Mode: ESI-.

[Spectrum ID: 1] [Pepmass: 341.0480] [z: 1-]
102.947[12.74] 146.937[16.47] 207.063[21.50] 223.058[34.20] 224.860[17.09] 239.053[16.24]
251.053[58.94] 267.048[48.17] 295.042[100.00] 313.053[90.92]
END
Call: Formula candidates: C9H13N2O12- (score 0.60, explains 57%). Assuming C9H13N2O12-: fragment formulas: 313.053 C8H13N2O11-, 295.042 C8H11N2O10-, 267.048 C7H11N2O9-, 251.053 C7H11N2O8-, 239.053 C6H11N2O8-, 223.058 C6H11N2O7-, 207.063 C6H11N2O6-. Neutral losses: CO to 313.053, CH2O2 to 295.042, C2H2O3 to 267.048. Elutes at 2105 s. Collision energy 30.

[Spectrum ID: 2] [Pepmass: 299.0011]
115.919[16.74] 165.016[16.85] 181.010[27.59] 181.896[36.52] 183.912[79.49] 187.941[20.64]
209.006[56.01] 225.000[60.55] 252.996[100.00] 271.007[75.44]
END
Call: Neutral losses: CO to 271.007, CH2O2 to 252.996. Elutes at 2110 s. Collision energy 30.

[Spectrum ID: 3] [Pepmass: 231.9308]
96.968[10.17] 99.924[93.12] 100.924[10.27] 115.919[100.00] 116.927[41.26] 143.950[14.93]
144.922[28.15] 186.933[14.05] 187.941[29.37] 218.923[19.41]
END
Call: Likely inorganic or metal-containing ion. Elutes at 2114 s. Collision energy 30.

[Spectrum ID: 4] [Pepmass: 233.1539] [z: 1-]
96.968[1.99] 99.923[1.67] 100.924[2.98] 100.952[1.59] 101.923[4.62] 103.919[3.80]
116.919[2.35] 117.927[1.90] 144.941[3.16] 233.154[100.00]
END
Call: Likely inorganic or metal-containing ion. Elutes at 2123 s. Collision energy 30.

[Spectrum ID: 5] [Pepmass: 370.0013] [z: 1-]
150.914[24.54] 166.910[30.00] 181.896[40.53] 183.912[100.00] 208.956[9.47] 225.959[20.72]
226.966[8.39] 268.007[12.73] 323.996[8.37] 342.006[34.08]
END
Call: Likely inorganic or metal-containing ion. Elutes at 2125 s. Collision energy 30.

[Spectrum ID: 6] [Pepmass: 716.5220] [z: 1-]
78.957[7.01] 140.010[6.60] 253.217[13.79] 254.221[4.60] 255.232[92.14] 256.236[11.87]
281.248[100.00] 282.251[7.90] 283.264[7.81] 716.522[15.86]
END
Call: The ion is C39H75NO8P-. A better scan would help confirm this. Elutes at 2127 s. Collision energy 30.

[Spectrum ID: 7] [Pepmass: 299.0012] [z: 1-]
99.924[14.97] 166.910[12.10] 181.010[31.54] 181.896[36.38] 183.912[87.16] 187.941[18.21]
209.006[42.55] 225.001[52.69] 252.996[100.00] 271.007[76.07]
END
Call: Neutral losses: CO to 271.007, CH2O2 to 252.996, C2H2O3 to 225.001. Elutes at 2127 s. Collision energy 30.

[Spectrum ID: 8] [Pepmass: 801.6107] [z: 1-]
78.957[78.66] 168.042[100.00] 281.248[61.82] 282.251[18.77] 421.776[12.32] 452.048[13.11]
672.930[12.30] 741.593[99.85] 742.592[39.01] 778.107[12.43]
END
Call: Neutral losses: C2H4O2 to 741.593. Elutes at 2128 s. Collision energy 30.

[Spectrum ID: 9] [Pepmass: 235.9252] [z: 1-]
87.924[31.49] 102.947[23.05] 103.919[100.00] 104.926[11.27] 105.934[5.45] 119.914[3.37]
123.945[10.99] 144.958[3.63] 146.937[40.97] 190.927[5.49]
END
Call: Likely inorganic or metal-containing ion. Elutes at 2134 s. Collision energy 30.

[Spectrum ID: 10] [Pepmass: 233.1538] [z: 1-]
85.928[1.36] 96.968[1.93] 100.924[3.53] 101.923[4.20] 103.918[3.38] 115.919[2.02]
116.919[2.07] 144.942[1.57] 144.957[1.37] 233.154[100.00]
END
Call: Likely inorganic or metal-containing ion. Elutes at 2139 s. Collision energy 30.

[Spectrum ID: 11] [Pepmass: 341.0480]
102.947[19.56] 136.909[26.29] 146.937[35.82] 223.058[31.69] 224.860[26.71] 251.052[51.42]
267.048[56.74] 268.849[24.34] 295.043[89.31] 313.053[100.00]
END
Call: Formula candidates: C9H13N2O12- (score 0.47, explains 52%). Neutral losses: CO to 313.053, CH2O2 to 295.043, C2H2O3 to 267.048. Elutes at 2139 s. Collision energy 30.

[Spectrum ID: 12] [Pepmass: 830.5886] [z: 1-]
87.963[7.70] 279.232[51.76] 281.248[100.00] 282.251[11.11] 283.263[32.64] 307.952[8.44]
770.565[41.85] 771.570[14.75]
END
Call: The ion is C45H85NO10P-. A better scan would help confirm this. Elutes at 2141 s. Collision energy 30.

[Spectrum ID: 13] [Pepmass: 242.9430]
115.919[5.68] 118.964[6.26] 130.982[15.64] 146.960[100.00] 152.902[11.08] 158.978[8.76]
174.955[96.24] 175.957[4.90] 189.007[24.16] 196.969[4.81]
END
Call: Likely inorganic or metal-containing ion. A better scan would help confirm this. Elutes at 2144 s. Collision energy 30.

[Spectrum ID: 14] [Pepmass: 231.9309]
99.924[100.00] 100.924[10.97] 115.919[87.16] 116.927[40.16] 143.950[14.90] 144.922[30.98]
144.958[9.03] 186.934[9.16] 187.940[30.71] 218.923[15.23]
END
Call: Likely inorganic or metal-containing ion. Elutes at 2150 s. Collision energy 30.

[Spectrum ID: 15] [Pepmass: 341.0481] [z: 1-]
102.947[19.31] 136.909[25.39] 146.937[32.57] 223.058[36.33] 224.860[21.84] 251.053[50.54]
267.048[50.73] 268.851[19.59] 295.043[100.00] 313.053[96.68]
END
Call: Formula candidates: C10H17N2O7S2- (score 0.47, explains 52%); C9H13N2O12- (score 0.44, explains 53%). Neutral losses: CO to 313.053, CH2O2 to 295.043, C2H2O3 to 267.048. Elutes at 2156 s. Collision energy 30.

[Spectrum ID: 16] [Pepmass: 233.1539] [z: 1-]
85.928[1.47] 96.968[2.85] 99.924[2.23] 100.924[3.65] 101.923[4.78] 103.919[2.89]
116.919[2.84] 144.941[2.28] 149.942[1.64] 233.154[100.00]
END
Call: Likely inorganic or metal-containing ion. Elutes at 2156 s. Collision energy 30.

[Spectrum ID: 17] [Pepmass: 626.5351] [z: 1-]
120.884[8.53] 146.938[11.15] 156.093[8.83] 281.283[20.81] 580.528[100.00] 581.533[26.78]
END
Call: Likely inorganic or metal-containing ion. Elutes at 2158 s. Collision energy 30.

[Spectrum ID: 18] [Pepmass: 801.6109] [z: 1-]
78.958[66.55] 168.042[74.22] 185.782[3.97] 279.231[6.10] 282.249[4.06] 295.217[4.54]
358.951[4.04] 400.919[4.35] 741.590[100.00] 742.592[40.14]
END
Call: The ion is C44H86N2O8P-. Elutes at 2160 s. Collision energy 30.

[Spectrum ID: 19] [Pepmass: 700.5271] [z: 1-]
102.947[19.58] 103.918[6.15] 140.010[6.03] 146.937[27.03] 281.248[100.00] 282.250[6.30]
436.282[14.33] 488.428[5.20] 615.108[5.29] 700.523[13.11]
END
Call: Best ion formula, uncertain: C39H75NO7P-. A better scan would help confirm this. Elutes at 2164 s. Collision energy 30.

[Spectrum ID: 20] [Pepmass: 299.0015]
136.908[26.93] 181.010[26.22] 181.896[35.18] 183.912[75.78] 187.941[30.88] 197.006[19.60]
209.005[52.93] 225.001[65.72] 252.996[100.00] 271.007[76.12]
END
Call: Neutral losses: CO to 271.007, CH2O2 to 252.996, C2H2O3 to 225.001. Elutes at 2164 s. Collision energy 30.

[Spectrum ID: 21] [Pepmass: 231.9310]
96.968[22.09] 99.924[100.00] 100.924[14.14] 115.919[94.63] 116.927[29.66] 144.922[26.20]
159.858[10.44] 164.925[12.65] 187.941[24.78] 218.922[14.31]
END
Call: Likely inorganic or metal-containing ion. Elutes at 2166 s. Collision energy 30.

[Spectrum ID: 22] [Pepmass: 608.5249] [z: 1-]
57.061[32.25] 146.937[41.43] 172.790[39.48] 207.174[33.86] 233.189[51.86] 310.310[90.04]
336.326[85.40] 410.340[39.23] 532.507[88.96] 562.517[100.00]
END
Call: Best ion formula, uncertain: C37H70NO5-. A better scan would help confirm this. Elutes at 2167 s. Collision energy 30.

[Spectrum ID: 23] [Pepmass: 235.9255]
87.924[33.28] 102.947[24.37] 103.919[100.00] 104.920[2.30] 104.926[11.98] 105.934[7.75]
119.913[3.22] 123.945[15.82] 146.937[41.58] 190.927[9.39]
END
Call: Likely inorganic or metal-containing ion. Elutes at 2169 s. Collision energy 30.

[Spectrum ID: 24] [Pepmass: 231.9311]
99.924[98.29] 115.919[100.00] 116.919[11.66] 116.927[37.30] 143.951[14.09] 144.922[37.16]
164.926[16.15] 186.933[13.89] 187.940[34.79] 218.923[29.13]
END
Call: Likely inorganic or metal-containing ion. Elutes at 2183 s. Collision energy 30.

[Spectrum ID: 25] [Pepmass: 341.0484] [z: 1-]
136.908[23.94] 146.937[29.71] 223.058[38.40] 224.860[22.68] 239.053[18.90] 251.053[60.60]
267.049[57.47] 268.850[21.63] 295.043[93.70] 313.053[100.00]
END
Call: Formula candidates: C10H17N2O7S2- (score 0.56, explains 62%); C9H13N2O12- (score 0.28, explains 48%). Assuming C10H17N2O7S2-: fragments: 313.053 C9H17N2O6S2-, 295.043 C9H15N2O5S2-, 267.049 C8H15N2O4S2-, 251.053 C8H15N2O3S2-, 239.053 C7H15N2O3S2-, 223.058 C6H11N2O7-. Neutral losses: CO to 313.053, CH2O2 to 295.043, C2H2O3 to 267.049. Elutes at 2189 s. Collision energy 30.

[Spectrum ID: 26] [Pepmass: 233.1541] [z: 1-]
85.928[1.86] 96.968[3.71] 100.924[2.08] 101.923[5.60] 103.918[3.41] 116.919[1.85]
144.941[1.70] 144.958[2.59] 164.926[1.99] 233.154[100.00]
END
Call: Likely inorganic or metal-containing ion. Elutes at 2189 s. Collision energy 30.

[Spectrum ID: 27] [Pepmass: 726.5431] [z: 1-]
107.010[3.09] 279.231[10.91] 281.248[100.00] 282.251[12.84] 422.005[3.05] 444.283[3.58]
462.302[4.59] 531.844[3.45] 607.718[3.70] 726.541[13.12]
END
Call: The ion is C41H77NO7P-. A better scan would help confirm this. Elutes at 2197 s. Collision energy 30.

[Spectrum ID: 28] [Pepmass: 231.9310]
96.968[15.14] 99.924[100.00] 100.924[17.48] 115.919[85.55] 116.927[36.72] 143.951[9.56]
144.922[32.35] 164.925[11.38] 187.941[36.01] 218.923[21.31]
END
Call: Likely inorganic or metal-containing ion. Elutes at 2199 s. Collision energy 30.

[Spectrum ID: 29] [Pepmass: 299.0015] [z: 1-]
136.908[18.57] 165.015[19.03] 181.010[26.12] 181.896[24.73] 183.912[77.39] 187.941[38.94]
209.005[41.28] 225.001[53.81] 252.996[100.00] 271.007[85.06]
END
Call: Neutral losses: CO to 271.007, CH2O2 to 252.996, C2H2O3 to 225.001. Elutes at 2200 s. Collision energy 30.

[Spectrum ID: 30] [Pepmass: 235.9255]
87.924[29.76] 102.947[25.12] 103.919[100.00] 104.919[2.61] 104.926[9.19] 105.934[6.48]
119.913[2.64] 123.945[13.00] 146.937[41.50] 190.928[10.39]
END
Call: Likely inorganic or metal-containing ion. Elutes at 2202 s. Collision energy 30.

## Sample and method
Species named by the depositors: Reticulitermes speratus
MS platform: Q Exactive
Run details: organism: Reticulitermes speratus; tissue: Worker midgut content; isolate: WMC_MT548
Accession: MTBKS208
